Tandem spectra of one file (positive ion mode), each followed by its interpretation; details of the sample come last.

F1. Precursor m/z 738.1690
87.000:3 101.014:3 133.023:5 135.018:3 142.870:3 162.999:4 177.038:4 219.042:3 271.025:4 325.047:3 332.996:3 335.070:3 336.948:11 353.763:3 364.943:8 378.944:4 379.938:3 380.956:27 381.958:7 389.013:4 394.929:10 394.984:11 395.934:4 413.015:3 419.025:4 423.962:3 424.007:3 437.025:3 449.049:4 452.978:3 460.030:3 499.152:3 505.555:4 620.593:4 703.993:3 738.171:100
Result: Unassigned. Eluted at 367 s.

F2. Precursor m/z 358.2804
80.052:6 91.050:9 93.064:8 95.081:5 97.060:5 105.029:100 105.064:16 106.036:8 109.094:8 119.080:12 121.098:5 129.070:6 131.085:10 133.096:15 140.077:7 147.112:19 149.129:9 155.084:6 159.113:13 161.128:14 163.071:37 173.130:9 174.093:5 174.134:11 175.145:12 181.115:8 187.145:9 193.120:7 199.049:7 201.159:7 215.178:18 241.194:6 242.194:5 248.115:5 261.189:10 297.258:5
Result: Fragments with one fitting formula: 174.134 C6H16N5O+, 147.112 C6H15N2O2+, 131.085 C10H11+, 129.070 C10H9+. Eluted at 339 s.

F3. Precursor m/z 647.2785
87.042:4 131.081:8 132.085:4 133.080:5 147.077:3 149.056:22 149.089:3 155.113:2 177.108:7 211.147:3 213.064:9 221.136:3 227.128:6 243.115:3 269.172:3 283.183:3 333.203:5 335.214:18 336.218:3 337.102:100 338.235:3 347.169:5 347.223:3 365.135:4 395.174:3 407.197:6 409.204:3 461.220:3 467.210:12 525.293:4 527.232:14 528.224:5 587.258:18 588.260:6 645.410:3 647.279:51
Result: Precursor loses C2H4O2 to 587.258. Fragments with one fitting formula: 131.081 C5H11N2O2+. Eluted at 377 s.

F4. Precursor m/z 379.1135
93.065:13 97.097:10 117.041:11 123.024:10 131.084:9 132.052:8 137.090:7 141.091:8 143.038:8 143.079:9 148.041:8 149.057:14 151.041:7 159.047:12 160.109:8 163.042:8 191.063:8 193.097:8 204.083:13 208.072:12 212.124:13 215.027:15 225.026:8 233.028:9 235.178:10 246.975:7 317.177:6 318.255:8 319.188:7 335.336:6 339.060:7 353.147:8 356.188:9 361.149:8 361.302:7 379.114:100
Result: Tentative composition C20H20NaO6+. This ion alone may not settle the call. Eluted at 355 s.

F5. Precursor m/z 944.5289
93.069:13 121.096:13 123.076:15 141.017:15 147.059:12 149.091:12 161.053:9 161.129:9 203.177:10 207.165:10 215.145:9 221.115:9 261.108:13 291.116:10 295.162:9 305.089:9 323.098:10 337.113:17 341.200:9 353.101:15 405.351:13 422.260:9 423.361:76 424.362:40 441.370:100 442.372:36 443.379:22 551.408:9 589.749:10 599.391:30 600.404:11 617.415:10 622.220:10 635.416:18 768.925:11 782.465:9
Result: Fragments with one fitting formula: 149.091 C5H13N2O3+, 121.096 C4H13N2O2+. Eluted at 329 s.

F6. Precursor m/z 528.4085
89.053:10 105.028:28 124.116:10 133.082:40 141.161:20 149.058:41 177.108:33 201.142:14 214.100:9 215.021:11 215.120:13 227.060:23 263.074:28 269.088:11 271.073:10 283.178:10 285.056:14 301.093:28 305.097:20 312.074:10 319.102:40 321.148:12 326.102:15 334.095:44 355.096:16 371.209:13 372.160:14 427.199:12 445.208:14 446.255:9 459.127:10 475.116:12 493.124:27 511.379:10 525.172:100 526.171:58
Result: Tentative composition C26H58NO9+. Some main peaks are unassigned, so the spectrum may be mixed. Eluted at 387 s.

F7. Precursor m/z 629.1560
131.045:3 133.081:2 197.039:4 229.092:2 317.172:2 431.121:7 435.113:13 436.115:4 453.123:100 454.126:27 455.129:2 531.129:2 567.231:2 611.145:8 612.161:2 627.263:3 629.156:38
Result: Formula candidates: C22H34N2O17P+ (score 0.09, explains 87%). Precursor loses C6H8O6 to 453.123. Eluted at 349 s.

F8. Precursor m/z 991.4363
95.046:13 129.066:11 170.086:10 181.115:9 219.112:11 222.130:14 235.148:11[C18H19+] 261.133:14[C12H21O6+] 271.148:11[C21H19+] 274.162:10 286.178:11 305.181:10 311.124:10 313.190:14 331.199:37 337.181:10 349.204:10 391.229:52 392.229:27 393.231:16 451.247:100[C28H35O5+] 452.249:29 469.251:17[C35H33O+] 497.238:10[C25H37O10+] 511.274:43[C23H43O12+] 512.279:20 571.284:52 572.297:27[C32H44O9+•] 631.316:36[C27H51O16+] 632.318:16 691.346:9 725.271:10[C27H49O22+] 751.350:17[C38H55O15+] 811.367:13 813.382:12 871.395:28[C42H63O19+]
Result: Tentative composition C46H71O23+. This ion alone may not settle the call. Eluted at 372 s.

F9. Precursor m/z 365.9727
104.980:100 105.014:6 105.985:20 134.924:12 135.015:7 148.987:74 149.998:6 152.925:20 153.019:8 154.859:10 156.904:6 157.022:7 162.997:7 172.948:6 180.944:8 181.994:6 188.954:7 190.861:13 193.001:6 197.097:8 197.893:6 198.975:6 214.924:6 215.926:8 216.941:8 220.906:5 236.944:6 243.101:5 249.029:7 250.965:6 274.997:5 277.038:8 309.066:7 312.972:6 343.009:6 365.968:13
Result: Likely inorganic or metal-containing ion. Eluted at 365 s.

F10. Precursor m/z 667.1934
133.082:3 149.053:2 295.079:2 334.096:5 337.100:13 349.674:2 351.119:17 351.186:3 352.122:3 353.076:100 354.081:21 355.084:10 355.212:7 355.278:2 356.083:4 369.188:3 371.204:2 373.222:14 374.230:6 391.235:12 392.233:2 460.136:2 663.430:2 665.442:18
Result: Formula candidates: C29H35N2O16+ (score 0.09, explains 85%). Eluted at 384 s.

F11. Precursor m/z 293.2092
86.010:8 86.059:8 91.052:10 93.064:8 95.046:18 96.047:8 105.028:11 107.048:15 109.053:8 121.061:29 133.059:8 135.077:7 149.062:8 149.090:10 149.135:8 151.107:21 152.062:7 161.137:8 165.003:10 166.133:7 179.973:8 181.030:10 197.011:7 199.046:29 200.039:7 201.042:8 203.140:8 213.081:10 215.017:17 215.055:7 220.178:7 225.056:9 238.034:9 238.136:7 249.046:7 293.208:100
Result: Fragments with one fitting formula: 166.133 C9H16N3+, 86.059 C4H8NO+. Eluted at 395 s.

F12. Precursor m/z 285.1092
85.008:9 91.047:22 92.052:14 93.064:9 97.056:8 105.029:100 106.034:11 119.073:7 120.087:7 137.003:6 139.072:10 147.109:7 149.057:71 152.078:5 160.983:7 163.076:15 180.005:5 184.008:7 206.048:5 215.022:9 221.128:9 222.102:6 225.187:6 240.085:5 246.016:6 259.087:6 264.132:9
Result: Tentative composition C15H18NaO4+. Some main peaks are unassigned, so the spectrum may be mixed. Eluted at 355 s.

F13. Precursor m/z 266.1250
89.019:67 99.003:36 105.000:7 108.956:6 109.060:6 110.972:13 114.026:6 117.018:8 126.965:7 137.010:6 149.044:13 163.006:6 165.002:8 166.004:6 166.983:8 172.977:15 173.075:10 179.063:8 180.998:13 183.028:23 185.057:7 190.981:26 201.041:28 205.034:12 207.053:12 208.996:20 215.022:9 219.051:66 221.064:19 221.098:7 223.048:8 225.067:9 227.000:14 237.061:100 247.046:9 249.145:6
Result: Precursor loses C3H9N to 207.053. Fragments with one fitting formula: 117.018 C4H5O4+. Eluted at 341 s.

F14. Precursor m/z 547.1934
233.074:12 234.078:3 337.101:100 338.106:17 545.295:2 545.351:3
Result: Formula candidates: C23H35N2O11S+ (score 0.14, explains 89%). Eluted at 329 s.

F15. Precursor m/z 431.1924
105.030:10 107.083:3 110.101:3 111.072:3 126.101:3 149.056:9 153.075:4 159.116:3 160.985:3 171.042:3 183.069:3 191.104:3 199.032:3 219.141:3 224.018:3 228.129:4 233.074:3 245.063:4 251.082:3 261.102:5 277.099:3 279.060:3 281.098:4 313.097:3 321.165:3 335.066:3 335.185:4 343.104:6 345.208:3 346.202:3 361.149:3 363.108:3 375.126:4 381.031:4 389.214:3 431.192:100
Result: Fragments with one fitting formula: 159.116 C12H15+, 126.101 C6H12N3+. Eluted at 338 s.

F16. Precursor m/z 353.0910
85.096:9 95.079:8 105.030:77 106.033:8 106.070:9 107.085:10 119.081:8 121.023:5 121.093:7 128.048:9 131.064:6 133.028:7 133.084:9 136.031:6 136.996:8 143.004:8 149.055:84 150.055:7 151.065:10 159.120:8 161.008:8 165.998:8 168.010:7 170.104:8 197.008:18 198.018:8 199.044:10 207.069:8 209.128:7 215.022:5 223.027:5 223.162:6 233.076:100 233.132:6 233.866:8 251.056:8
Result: Fragments with one fitting formula: 128.048 C9H6N+, 119.081 C4H11N2O2+, 107.085 C8H11+. Eluted at 392 s.

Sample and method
Species: Homo sapiens
MS platform: maXis
Study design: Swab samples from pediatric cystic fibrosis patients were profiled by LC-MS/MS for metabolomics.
Method: maXis LC-MS/MS
Clinical group: pediatric cystic fibrosis
Data set: Pediatric CF samples
Keywords: Cystic fibrosis, pediatric
